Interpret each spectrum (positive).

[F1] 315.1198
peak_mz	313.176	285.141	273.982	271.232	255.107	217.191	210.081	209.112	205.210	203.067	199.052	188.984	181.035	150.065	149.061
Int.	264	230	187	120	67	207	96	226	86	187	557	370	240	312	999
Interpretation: Best ion formula, uncertain: C18H19O5+. This scan alone may not settle the call. Some main peaks are unassigned, so the spectrum may be mixed. Retention 233 s.

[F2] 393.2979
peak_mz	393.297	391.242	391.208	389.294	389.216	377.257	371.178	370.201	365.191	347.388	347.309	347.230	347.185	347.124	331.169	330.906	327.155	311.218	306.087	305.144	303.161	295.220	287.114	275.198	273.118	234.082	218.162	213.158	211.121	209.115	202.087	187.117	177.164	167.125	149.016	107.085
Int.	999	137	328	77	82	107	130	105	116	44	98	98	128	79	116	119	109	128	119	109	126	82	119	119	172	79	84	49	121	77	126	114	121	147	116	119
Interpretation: Best ion formula, uncertain: C22H42NaO4+. Another ion of the same compound would help confirm this. Some main peaks are unassigned, so the spectrum may be mixed. Retention 241 s.

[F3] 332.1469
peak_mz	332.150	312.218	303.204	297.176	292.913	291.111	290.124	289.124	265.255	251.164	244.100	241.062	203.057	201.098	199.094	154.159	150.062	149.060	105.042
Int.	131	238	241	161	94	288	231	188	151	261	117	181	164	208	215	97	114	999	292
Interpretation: Best ion formula, uncertain: C18H22NO5+. This scan alone may not settle the call. Retention 222 s.

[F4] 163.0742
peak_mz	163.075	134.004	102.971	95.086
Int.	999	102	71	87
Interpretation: Best ion formula, uncertain: C10H11O2+. Retention 244 s.

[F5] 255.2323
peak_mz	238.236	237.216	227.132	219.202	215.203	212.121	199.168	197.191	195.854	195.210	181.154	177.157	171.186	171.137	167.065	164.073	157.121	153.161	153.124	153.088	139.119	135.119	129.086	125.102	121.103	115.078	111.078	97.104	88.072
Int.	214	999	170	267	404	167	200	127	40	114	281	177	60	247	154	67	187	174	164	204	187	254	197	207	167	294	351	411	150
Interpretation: Mass differences fit C2H4O2 to 195.210. Retention 225 s.

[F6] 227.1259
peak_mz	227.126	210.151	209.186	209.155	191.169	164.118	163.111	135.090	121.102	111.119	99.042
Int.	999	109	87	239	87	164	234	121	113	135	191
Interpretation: Ion formula C12H19O4+; adduct and structure open. This scan alone may not settle the call. Retention 220 s.

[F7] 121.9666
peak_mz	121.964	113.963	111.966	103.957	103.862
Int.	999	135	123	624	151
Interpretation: Reads as inorganic or metal-containing ion. (p = 0.80). Retention 212 s.

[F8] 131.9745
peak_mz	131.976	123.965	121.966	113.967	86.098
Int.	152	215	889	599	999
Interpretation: Reads as inorganic or metal-containing ion. This scan alone may not settle the call. (p = 0.69). Retention 240 s.

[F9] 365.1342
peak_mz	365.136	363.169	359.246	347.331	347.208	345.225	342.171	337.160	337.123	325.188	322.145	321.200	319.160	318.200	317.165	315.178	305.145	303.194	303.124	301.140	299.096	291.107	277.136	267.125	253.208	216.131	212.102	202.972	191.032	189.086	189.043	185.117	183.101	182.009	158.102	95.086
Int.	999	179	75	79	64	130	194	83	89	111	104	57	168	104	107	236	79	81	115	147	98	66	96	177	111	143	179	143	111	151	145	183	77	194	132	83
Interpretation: Best ion formula, uncertain: C20H22NaO5+. Another ion of the same compound would help confirm this. Some main peaks are unassigned, so the spectrum may be mixed. Retention 215 s.

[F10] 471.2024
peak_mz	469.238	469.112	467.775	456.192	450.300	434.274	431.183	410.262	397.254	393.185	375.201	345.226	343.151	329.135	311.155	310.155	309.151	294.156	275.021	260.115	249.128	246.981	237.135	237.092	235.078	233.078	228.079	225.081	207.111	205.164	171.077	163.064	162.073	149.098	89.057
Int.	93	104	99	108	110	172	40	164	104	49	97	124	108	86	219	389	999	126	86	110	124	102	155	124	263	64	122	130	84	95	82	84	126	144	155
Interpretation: Best ion formula, uncertain: C26H31O8+. This scan alone may not settle the call. Retention 237 s.

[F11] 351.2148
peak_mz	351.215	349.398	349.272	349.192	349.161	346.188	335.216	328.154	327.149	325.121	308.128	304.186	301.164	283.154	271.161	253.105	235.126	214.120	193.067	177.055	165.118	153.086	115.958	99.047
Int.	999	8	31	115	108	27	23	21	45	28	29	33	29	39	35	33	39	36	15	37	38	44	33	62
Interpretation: Ion formula C20H31O5+; adduct and structure open. This scan alone may not settle the call. Retention 228 s.

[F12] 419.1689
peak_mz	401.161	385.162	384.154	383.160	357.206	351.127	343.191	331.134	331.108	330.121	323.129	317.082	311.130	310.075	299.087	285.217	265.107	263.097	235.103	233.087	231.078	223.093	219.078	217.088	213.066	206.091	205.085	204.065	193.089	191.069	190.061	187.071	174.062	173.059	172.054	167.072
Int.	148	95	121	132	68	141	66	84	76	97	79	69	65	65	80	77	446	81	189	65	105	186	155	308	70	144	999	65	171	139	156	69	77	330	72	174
annotation	C22H25O7+ loss of H2O	-	-	-	-	-	-	-	-	-	C20H19O4+ loss of C2H8O4	C20H13O4+	-	-	-	-	C14H17O5+	-	-	-	-	-	-	-	-	-	C12H13O3+	-	-	C11H11O3+	-	-	-	C11H9O2+	-	-
Interpretation: Tentatively syringaresinol, COc1cc(C2OCC3C(c4cc(OC)c(O)c(OC)c4)OCC23)cc(OC)c1O (C22H26O8, [M+H]+). Likely class: Furanoid lignans. (p = 0.61). Retention 218 s.
Ranked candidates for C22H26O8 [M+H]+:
  syringaresinol, COc1cc(C2OCC3C(c4cc(OC)c(O)c(OC)c4)OCC23)cc(OC)c1O (0.61)
  COc1cc(CC2COC(c3ccc(O)c(OC)c3)C2(O)COC(C)=O)ccc1O (0.04)
  something else (0.35)

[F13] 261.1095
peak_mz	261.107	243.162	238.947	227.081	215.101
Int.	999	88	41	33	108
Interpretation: Best ion formula, uncertain: C13H18NaO4+. This scan alone may not settle the call. Retention 245 s.

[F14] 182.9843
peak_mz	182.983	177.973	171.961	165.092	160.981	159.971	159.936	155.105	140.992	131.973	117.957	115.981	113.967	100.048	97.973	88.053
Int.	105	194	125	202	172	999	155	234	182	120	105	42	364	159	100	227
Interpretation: Reads as inorganic or metal-containing ion. This scan alone may not settle the call. (p = 0.78). Retention 222 s.

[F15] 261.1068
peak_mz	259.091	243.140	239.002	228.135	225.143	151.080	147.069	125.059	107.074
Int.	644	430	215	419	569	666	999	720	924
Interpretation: Best ion formula, uncertain: C13H18NaO4+. This scan alone may not settle the call. Retention 236 s.

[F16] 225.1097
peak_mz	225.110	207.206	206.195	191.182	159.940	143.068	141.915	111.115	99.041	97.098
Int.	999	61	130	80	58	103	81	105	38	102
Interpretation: Best ion formula, uncertain: C10H18NaO4+. This scan alone may not settle the call. Retention 232 s.

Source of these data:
Organism: Homo sapiens
Instrument: maXis
Preparation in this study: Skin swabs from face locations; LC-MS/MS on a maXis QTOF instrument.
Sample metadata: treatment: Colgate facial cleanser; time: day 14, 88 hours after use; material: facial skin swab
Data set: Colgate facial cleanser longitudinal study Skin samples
